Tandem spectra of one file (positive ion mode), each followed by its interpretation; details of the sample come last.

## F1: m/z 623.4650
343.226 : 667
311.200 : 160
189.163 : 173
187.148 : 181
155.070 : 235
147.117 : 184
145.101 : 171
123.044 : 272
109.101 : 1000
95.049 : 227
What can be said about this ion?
Tentative formulas, best first: C40H63O5+ 0.67. If right, neutral C40H62O5, [M+H]+. Assuming C40H63O5+: peaks explained: 343.226 C22H31O3+, 311.200 C21H27O2+, 189.163 C14H21+, 187.148 C14H19+, 155.070 C8H11O3+, 147.117 C11H15+, 145.101 C11H13+, 123.044 C7H7O2+, 109.101 C8H13+, 95.049 C6H7O+. Observed at 10.4 min.

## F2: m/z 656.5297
611.465 : 1000
349.236 : 438 = C21H33O4+
331.226 : 308 = C21H31O3+
318.211 : 311
317.208 : 458
225.075 : 435 = C11H13O5+
123.044 : 539 = C7H7O2+
109.101 : 384 = C8H13+
95.085 : 485 = C7H11+
81.070 : 454 = C6H9+
Best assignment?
Tentative composition C34H74NO10+. The call may need more than this one scan. (p = 0.53). Observed at 10.4 min.
Candidates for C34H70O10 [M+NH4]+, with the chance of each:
  CCCCCCCCCCCCOCCOCCOCCOCCOCCOCCOCCOCCOCCOCCCC 17%
  something else 83%

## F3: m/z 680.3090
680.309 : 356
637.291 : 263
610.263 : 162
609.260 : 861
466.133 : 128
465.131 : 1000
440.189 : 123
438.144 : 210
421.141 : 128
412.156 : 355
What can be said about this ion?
Not annotated. Observed at 10.4 min.

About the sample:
Source: Alternaria
Mass spectrometer: Q Exactive
Study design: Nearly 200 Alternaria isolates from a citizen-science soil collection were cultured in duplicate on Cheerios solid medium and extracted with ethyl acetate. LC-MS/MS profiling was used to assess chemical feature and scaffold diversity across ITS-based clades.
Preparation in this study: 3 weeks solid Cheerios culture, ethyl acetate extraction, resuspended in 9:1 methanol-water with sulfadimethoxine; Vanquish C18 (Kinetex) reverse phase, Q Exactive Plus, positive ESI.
Time: 3 weeks
Extract: ethyl acetate
Method: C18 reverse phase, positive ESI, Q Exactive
Material: fungal culture extract
Data set: Chemical and Genetic Fungal Diversity
